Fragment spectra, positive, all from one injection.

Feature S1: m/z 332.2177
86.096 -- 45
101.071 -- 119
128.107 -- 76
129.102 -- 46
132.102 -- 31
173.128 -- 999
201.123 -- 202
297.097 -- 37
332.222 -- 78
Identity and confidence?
C15H30N3O5+; most likely C15H29N3O5 as [M+H]+. No structure assigned. Confidence 0.97. RT = 3.6 min.
Peak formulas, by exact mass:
- 86.096 C5H12N+
- 101.071 C4H9N2O+
- 128.107 C7H14NO+
- 129.102 C6H13N2O+
- 173.128 C8H17N2O2+
- 201.123 C9H17N2O3+
Ranked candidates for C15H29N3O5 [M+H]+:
- Thr-Val-Leu, CC(C)CC(NC(=O)C(NC(=O)C(N)C(C)O)C(C)C)C(=O)O (0.21)
- Thr-Val-Ile, CCC(C)C(NC(=O)C(NC(=O)C(N)C(C)O)C(C)C)C(=O)O (0.09)
- none of these (0.70)

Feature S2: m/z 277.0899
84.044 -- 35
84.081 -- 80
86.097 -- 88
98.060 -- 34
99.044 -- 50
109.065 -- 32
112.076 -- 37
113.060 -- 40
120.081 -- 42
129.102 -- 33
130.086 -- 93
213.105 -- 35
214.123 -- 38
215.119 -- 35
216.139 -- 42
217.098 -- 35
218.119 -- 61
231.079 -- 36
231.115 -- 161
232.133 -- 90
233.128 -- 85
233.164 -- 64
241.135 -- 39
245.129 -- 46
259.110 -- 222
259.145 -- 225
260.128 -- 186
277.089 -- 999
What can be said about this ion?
Probably not a sample metabolite as such: calcium adduct ion, CaC9H21N2O3S+. Confidence 0.58. RT = 0.7 min

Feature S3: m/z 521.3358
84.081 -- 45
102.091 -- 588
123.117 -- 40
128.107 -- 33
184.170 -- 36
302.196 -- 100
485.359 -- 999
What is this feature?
Losses from the precursor: HCl to 485.359. By mass alone: 102.091 C5H12NO+. No confident formula. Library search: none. RT = 0.7 min

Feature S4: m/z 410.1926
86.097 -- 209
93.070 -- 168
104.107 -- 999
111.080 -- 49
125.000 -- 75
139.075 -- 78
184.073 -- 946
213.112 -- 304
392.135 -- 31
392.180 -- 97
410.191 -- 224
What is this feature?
Candidate ion formulas, none certain: C19H28N3O7+ (80% of fragment height); C17H33NO8P+ (87% of fragment height). The first would be C19H27N3O7 as [M+H]+. Assuming C19H28N3O7+: peaks explained: 213.112 C11H17O4+, 139.075 C8H11O2+, 111.080 C7H11O+, 104.107 C5H14NO+, 93.070 C7H9+, 86.097 C5H12N+. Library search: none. RT = 3.5 min

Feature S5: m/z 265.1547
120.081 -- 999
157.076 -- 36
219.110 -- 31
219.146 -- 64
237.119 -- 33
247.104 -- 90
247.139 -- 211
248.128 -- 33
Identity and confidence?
By mass alone: 120.081 C8H10N+. Candidate ion formulas, none certain: C14H21N2O3+ (54% of fragment height). The first would be C14H20N2O3 as [M+H]+. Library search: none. RT = 3.0 min

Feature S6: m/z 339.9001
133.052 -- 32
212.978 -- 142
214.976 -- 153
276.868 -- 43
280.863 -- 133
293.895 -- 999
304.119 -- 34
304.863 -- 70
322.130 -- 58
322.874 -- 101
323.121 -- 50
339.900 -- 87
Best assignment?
Reads as inorganic or metal-containing ion. Confidence 0.80. RT = 3.0 min

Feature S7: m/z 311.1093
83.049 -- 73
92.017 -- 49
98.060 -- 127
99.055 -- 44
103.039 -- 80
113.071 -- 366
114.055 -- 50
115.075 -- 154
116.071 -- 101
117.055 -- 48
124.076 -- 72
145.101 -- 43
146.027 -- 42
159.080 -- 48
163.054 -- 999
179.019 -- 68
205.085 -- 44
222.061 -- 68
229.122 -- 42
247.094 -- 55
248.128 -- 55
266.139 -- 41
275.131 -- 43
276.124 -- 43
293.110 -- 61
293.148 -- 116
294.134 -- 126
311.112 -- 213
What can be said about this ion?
Best ion formula, uncertain: C13H20NaO7+. This ion alone may not settle the call. Confidence 0.71. RT = 3.6 min.
Peak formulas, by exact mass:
- 83.049 C5H7O+
- 103.039 C4H7O3+
- 115.075 C6H11O2+
- 117.055 C5H9O3+
- 145.101 C11H13+
- 159.080 C11H11O+
- 163.054 C13H7+
- 179.019 C5H7O7+
- 205.085 C12H13O3+
- 247.094 C12H16NaO4+
- 311.112 C13H20NaO7+ (precursor)

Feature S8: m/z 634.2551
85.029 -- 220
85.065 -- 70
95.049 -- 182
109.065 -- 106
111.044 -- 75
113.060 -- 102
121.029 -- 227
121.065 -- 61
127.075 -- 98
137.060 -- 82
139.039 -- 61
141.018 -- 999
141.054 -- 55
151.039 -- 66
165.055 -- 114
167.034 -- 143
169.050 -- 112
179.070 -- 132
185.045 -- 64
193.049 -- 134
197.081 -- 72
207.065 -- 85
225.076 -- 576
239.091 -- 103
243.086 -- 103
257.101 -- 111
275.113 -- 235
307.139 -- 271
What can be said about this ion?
Best ion formula, uncertain: C24H44NO18+. Confidence 0.53. RT = 2.2 min.
Peak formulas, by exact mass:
- 85.029 C4H5O2+
- 85.065 C5H9O+
- 95.049 C6H7O+
- 109.065 C7H9O+
- 111.044 C6H7O2+
- 113.060 C6H9O2+
- 121.029 C7H5O2+
- 121.065 C8H9O+
- 127.075 C7H11O2+
- 137.060 C8H9O2+
- 139.039 C7H7O3+
- 141.018 C6H5O4+
- 141.054 C7H9O3+
- 151.039 C8H7O3+
- 165.055 C9H9O3+
- 167.034 C8H7O4+
- 169.050 C8H9O4+
- 179.070 C10H11O3+
- 185.045 C8H9O5+
- 193.049 C10H9O4+
- 197.081 C10H13O4+
- 207.065 C11H11O4+
- 225.076 C11H13O5+
- 239.091 C12H15O5+
- 243.086 C11H15O6+
- 257.101 C12H17O6+
- 275.113 C12H19O7+
- 307.139 C13H23O8+

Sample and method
Source given for the study: environmental samples
Acquired on: Q Exactive
Preparation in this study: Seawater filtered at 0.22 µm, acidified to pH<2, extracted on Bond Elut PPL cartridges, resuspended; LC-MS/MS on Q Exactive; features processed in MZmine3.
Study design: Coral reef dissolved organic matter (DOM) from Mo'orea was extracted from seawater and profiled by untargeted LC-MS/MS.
Material: seawater DOM (PPL extract)
Setting: coral reef, Mo'orea
Method: Q Exactive LC-MS/MS, PPL extract
Title: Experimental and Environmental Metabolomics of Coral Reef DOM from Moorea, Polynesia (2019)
